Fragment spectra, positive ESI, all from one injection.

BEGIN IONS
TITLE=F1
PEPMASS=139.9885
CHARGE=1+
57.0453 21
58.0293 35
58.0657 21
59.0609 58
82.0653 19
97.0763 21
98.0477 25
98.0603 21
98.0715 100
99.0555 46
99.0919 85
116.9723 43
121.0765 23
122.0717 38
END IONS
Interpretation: Unknown. Eluted at 6.4 min.

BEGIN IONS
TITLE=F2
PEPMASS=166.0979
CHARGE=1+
59.0609 10 C2H7N2+ (C6H5NO lost)
83.0606 20 C4H7N2+ (C4H5NO lost)
107.0607 4 C6H7N2+ (C2H5NO lost)
124.0874 100 C6H10N3+ (C2H2O lost)
125.0715 17 C6H9N2O+ (C2H3N lost)
125.0827 71
125.0899 10
125.1078 4
126.0667 12 C5H8N3O+ (C3H4 lost)
126.1030 5
148.0874 12 C8H10N3+ (H2O lost)
149.0713 6 C8H9N2O+ (NH3 lost)
149.0826 9
166.0979 58 precursor
END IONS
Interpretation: Ion C8H12N3O+, likely [M+H]+ of C8H11N3O; structure open. Confidence 0.88. Eluted at 6.4 min.
Possible structures for C8H11N3O [M+H]+ (probability): N-(2,5-dimethylpyrimidin-4-yl)acetamide, CC(=O)Nc1nc(C)ncc1C (in silico) 9% | CC(=O)Nc1cnc(C)nc1C (in silico) 4% | CC(=O)Nc1nc(C)cnc1C (in silico) 4% | none of these 83%

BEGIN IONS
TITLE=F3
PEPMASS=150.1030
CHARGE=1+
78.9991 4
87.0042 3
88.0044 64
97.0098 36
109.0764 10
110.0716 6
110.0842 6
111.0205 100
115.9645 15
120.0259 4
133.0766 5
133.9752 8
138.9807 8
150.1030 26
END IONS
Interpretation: Tentative composition C8H12N3+. The call may need more than this one scan. Some main peaks are unassigned, so the spectrum may be mixed. Eluted at 6.4 min.

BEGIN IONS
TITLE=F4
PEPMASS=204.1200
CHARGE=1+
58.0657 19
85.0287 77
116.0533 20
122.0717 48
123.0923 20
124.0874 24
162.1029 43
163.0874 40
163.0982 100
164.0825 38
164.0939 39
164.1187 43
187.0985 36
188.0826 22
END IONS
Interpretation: No confident match or formula. Eluted at 6.4 min.

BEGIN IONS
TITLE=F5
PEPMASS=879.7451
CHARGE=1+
55.0548 31 C4H7+
57.0704 46 C4H9+
60.0449 32
67.0547 68 C5H7+
69.0703 64 C5H9+
71.0859 32 C5H11+
81.0702 87 C6H9+
83.0858 67 C6H11+
93.0700 36 C7H9+
95.0857 100 C7H11+
97.1015 42 C7H13+
109.1015 50 C8H13+
121.1016 60 C9H13+
135.1174 44 C10H15+
END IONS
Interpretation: Tentative composition C55H100NaO6+. Eluted at 6.4 min.

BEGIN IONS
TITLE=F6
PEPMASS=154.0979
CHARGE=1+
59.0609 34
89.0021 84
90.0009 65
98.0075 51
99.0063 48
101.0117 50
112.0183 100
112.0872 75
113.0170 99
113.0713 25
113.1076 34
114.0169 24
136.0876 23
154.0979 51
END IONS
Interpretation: The ion is C7H12N3O+. Some main peaks are unassigned, so the spectrum may be mixed. Eluted at 6.4 min.

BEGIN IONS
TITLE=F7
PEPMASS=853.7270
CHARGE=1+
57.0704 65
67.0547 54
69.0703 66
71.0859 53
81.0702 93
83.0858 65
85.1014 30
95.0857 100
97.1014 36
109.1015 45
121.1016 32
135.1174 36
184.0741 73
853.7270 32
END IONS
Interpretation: Fragments with one fitting formula: 135.1174 C10H15+, 121.1016 C9H13+, 109.1015 C8H13+, 97.1014 C7H13+, 95.0857 C7H11+, 85.1014 C6H13+, 83.0858 C6H11+, 81.0702 C6H9+, 71.0859 C5H11+, 69.0703 C5H9+, 67.0547 C5H7+, 57.0704 C4H9+. Eluted at 6.4 min.

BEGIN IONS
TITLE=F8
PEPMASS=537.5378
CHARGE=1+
104.1073 3
184.0741 3
281.2956 31 C18H37N2+
282.2797 100 C18H36NO+
283.2831 21
299.3062 23 C18H39N2O+
300.3096 5
537.5379 4 precursor
END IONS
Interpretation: [M+H]+ of C34H68N2O2; a weak lead is N-[2-(hexadecanoylamino)ethyl]hexadecanamide, CCCCCCCCCCCCCCCC(=O)NCCNC(=O)CCCCCCCCCCCCCCC or something close to it. Class: Fatty Acyls. Confidence 0.68. Eluted at 6.5 min.
Possible structures for C34H68N2O2 [M+H]+ (probability): N-[2-(hexadecanoylamino)ethyl]hexadecanamide, CCCCCCCCCCCCCCCC(=O)NCCNC(=O)CCCCCCCCCCCCCCC 68% | none of these 32%

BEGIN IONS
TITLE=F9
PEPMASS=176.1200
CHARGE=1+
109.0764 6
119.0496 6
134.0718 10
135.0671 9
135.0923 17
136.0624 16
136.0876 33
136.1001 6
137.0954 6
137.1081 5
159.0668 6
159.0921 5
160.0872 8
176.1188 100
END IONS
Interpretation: Fragments with one fitting formula: 160.0872 C9H10N3+, 159.0921 C10H11N2+, 136.0876 C7H10N3+, 135.0923 C8H11N2+, 134.0718 C7H8N3+, 109.0764 C6H9N2+. Eluted at 6.5 min.

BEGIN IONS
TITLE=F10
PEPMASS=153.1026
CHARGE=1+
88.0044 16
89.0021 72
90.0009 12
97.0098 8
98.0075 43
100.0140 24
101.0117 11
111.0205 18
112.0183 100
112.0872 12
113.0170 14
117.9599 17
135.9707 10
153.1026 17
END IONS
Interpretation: Fragments with one fitting formula: 112.0872 C5H10N3+. Eluted at 6.5 min.

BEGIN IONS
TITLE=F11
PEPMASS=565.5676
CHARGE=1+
61.0765 2
281.2955 30 C18H37N2+
282.2796 100 C18H36NO+
283.2830 20
299.3061 24 C18H39N2O+
300.3094 5
309.3268 29 C20H41N2+
310.3110 94 C20H40NO+
311.3143 21
327.3374 20 C20H43N2O+
328.3410 5
565.5674 8 precursor
END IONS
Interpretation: Likely N-[2-(hexadecanoylamino)ethyl]octadecanamide, CCCCCCCCCCCCCCCCCC(=O)NCCNC(=O)CCCCCCCCCCCCCCC or a close isomer (C36H72N2O2, [M+H]+). Class: Fatty Acyls. Confidence 0.73. Eluted at 6.5 min.
Possible structures for C36H72N2O2 [M+H]+ (probability): N-[2-(hexadecanoylamino)ethyl]octadecanamide, CCCCCCCCCCCCCCCCCC(=O)NCCNC(=O)CCCCCCCCCCCCCCC 73% | none of these 27%

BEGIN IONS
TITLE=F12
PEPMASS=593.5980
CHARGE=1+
142.9391 2
282.2800 2
309.3269 29 C20H41N2+
310.3111 100 C20H40NO+
311.3145 23
327.3375 23 C20H43N2O+
328.3409 4
593.5984 4 precursor
END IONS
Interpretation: Likely CCCCCCCCCCCCCCCCCC(=O)NCCNC(=O)CCCCCCCCCCCCCCCCC or a close isomer (C38H76N2O2, [M+H]+). Class: Fatty Acyls. Confidence 0.75. Eluted at 6.5 min.
Possible structures for C38H76N2O2 [M+H]+ (probability): CCCCCCCCCCCCCCCCCC(=O)NCCNC(=O)CCCCCCCCCCCCCCCCC 75% | none of these 25%

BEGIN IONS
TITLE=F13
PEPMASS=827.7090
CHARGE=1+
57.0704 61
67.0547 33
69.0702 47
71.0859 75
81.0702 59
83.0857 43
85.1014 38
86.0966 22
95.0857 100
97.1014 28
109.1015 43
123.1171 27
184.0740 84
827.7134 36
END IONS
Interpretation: Fragments with one fitting formula: 123.1171 C9H15+, 109.1015 C8H13+, 97.1014 C7H13+, 95.0857 C7H11+, 86.0966 C5H12N+, 85.1014 C6H13+, 83.0857 C6H11+, 81.0702 C6H9+, 71.0859 C5H11+, 69.0702 C5H9+, 67.0547 C5H7+, 57.0704 C4H9+. Eluted at 6.5 min.

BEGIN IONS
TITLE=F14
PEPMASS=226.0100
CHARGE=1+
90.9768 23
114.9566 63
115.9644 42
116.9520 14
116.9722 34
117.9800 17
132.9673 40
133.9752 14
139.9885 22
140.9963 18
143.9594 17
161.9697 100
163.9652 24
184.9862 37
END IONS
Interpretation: Reads as inorganic or metal-containing ion. Confidence 0.80. Eluted at 6.5 min.

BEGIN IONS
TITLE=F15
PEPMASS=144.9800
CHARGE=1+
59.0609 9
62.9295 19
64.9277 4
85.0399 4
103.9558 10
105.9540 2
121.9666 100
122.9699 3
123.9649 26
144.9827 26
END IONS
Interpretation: Reads as inorganic or metal-containing ion. A better scan would help confirm this. Confidence 0.67. Eluted at 6.5 min.

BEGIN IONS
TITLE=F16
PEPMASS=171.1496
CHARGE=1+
59.0609 22 C2H7N2+ (C7H12O lost)
72.0448 48 C3H6NO+ (C6H13N lost)
72.0812 6 C4H10N+ (C5H9NO lost)
83.0858 12 C6H11+ (C3H8N2O lost)
85.0762 7 C4H9N2+ (C5H10O lost)
89.0711 67 C3H9N2O+ (C6H10 lost)
90.9768 67
100.1123 100 C6H14N+ (C3H5NO lost)
101.0713 11 C4H9N2O+ (C5H10 lost)
101.1157 6
112.0760 9 C6H10NO+ (C3H9N lost)
129.1027 6 C6H13N2O+ (C3H6 lost)
130.0617 23
171.1496 84 precursor
END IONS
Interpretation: Ion C9H19N2O+, likely [M+H]+ of C9H18N2O; structure open. Confidence 0.86. Eluted at 6.5 min.

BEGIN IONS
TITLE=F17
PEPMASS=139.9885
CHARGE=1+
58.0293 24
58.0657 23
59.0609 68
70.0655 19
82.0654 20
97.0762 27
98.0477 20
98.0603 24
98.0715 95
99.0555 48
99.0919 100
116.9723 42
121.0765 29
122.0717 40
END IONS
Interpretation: Unassigned. Eluted at 6.5 min.

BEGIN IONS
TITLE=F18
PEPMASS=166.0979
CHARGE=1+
59.0609 10 C2H7N2+ (C6H5NO lost)
83.0606 22 C4H7N2+ (C4H5NO lost)
107.0606 4 C6H7N2+ (C2H5NO lost)
124.0874 100 C6H10N3+ (C2H2O lost)
125.0715 17 C6H9N2O+ (C2H3N lost)
125.0827 73
125.0899 10
125.1078 4
126.0667 11 C5H8N3O+ (C3H4 lost)
126.1030 5
148.0874 12 C8H10N3+ (H2O lost)
149.0714 5 C8H9N2O+ (NH3 lost)
149.0826 8
166.0979 55 precursor
END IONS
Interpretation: Ion C8H12N3O+, likely [M+H]+ of C8H11N3O; structure open. Confidence 0.88. Eluted at 6.6 min.
Possible structures for C8H11N3O [M+H]+ (probability): N-(2,5-dimethylpyrimidin-4-yl)acetamide, CC(=O)Nc1nc(C)ncc1C (in silico) 9% | CC(=O)Nc1cnc(C)nc1C (in silico) 4% | CC(=O)Nc1nc(C)cnc1C (in silico) 4% | none of these 83%

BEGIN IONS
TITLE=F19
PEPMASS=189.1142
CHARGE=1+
84.0446 13
107.0606 12 C6H7N2+ (C4H6N2 lost)
108.0559 8 C5H6N3+ (C5H7N lost)
121.9665 14
147.0921 8 C9H11N2+ (CH2N2 lost)
148.0874 42 C8H10N3+ (C2H3N lost)
149.0716 11
149.0826 32 C7H9N4+ (C3H4 lost)
149.1076 7 C9H13N2+ (CN2 lost)
150.1031 7 C8H12N3+ (C2HN lost)
162.1027 6 C9H12N3+ (HCN lost)
172.0873 28 C10H10N3+ (NH3 lost)
173.0829 21 C9H9N4+ (CH4 lost)
189.1141 100 precursor
END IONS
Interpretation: Tentative composition C10H13N4+. Another ion of the same compound would help confirm this. Confidence 0.62. Eluted at 6.6 min.

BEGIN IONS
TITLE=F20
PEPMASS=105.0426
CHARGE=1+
58.0656 5
60.0813 34
64.0162 100 C2H3NNa+ (C2H3N lost)
65.0196 3
66.0343 4
END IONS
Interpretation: Tentative composition C4H6N2Na+. Another ion of the same compound would help confirm this. Confidence 0.75. Eluted at 6.6 min.

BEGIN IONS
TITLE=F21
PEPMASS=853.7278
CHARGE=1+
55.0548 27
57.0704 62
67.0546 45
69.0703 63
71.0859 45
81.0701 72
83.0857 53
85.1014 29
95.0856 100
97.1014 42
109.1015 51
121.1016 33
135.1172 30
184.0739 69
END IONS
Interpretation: Fragments with one fitting formula: 135.1172 C10H15+, 121.1016 C9H13+, 109.1015 C8H13+, 97.1014 C7H13+, 95.0856 C7H11+, 85.1014 C6H13+, 83.0857 C6H11+, 81.0701 C6H9+, 71.0859 C5H11+, 69.0703 C5H9+, 67.0546 C5H7+, 57.0704 C4H9+, 55.0548 C4H7+. Eluted at 6.6 min.

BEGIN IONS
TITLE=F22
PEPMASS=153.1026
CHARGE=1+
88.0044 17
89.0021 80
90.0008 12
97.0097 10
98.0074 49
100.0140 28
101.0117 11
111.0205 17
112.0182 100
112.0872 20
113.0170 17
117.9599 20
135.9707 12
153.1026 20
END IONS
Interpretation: Fragments with one fitting formula: 112.0872 C5H10N3+. Eluted at 6.7 min.

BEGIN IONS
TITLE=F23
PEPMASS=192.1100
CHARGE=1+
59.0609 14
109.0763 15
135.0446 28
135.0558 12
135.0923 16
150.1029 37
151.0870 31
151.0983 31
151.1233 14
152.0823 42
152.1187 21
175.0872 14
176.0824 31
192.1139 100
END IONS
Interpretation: Fragments with one fitting formula: 152.1187 C8H14N3+, 109.0763 C6H9N2+, 59.0609 C2H7N2+. Eluted at 6.7 min.

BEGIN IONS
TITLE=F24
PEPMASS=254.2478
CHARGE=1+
55.0548 7 C4H7+ (C12H25NO lost)
57.0704 12 C4H9+ (C12H23NO lost)
60.0449 23 C2H6NO+ (C14H26 lost)
69.0703 29 C5H9+ (C11H23NO lost)
71.0859 6 C5H11+ (C11H21NO lost)
83.0858 24 C6H11+ (C10H21NO lost)
85.1015 7 C6H13+ (C10H19NO lost)
97.1014 16 C7H13+ (C9H19NO lost)
111.1172 12 C8H15+ (C8H17NO lost)
118.9721 7
125.1330 6 C9H17+ (C7H15NO lost)
212.2379 43 C14H30N+ (C2H2O lost)
213.2412 6
254.2483 100 precursor
END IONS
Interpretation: Ion C16H32NO+, likely [M+H]+ of C16H31NO; structure open. Confidence 0.80. Eluted at 6.7 min.

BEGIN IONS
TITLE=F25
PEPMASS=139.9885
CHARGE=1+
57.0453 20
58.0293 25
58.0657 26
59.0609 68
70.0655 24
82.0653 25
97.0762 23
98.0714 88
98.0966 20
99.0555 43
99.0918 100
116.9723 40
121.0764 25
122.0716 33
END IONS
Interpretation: Unassigned. Eluted at 6.7 min.

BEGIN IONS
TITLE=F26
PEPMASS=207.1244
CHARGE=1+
115.9645 100
117.9599 31
124.0875 40 C6H10N3+ (C4H5NO lost)
133.9752 35
148.0875 32 C8H10N3+ (C2H5NO lost)
149.0714 45 C8H9N2O+ (C2H6N2 lost)
150.1030 25 C8H12N3+ (C2H3NO lost)
156.9909 23
165.1139 87 C8H13N4+ (C2H2O lost)
166.0979 73 C8H12N3O+ (C2H3N lost)
166.1093 24
167.0931 32 C7H11N4O+ (C3H4 lost)
190.0983 35 C10H12N3O+ (NH3 lost)
207.1245 68 precursor
END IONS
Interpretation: The ion is C10H15N4O+. Another ion of the same compound would help confirm this. Confidence 0.97. Eluted at 6.7 min.

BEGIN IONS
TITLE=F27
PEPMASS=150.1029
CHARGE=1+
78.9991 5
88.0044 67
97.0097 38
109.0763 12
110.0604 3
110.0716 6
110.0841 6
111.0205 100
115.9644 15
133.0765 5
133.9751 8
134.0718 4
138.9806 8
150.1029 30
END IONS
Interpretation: The ion is C8H12N3+. Another ion of the same compound would help confirm this. Some main peaks are unassigned, so the spectrum may be mixed. Eluted at 6.7 min.

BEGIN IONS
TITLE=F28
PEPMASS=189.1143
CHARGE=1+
84.0446 24
107.0606 9 C6H7N2+ (C4H6N2 lost)
108.0559 10 C5H6N3+ (C5H7N lost)
121.9666 12
143.1185 11
147.0922 8 C9H11N2+ (CH2N2 lost)
148.0874 39 C8H10N3+ (C2H3N lost)
149.0715 11
149.0826 24 C7H9N4+ (C3H4 lost)
149.1079 7 C9H13N2+ (CN2 lost)
150.1030 7 C8H12N3+ (C2HN lost)
172.0873 31 C10H10N3+ (NH3 lost)
173.0827 19 C9H9N4+ (CH4 lost)
189.1142 100 precursor
END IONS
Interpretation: Tentative composition C10H13N4+. Another ion of the same compound would help confirm this. Confidence 0.53. Eluted at 6.8 min.

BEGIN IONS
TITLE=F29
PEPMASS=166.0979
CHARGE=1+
59.0609 10 C2H7N2+ (C6H5NO lost)
83.0606 21 C4H7N2+ (C4H5NO lost)
107.0606 5 C6H7N2+ (C2H5NO lost)
124.0875 100 C6H10N3+ (C2H2O lost)
125.0715 18 C6H9N2O+ (C2H3N lost)
125.0827 85
125.0899 11
125.1078 5
126.0667 12 C5H8N3O+ (C3H4 lost)
126.1030 5
148.0874 13 C8H10N3+ (H2O lost)
149.0714 6 C8H9N2O+ (NH3 lost)
149.0826 10
166.0979 60 precursor
END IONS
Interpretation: Ion C8H12N3O+, likely [M+H]+ of C8H11N3O; structure open. Confidence 0.88. Eluted at 6.8 min.
Possible structures for C8H11N3O [M+H]+ (probability): N-(2,5-dimethylpyrimidin-4-yl)acetamide, CC(=O)Nc1nc(C)ncc1C (in silico) 9% | CC(=O)Nc1cnc(C)nc1C (in silico) 4% | CC(=O)Nc1nc(C)cnc1C (in silico) 4% | none of these 83%

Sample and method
Organism: Mus musculus
Instrument: Q Exactive
Preparation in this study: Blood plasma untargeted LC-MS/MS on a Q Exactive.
Time: 10 weeks
Material: blood plasma
Title: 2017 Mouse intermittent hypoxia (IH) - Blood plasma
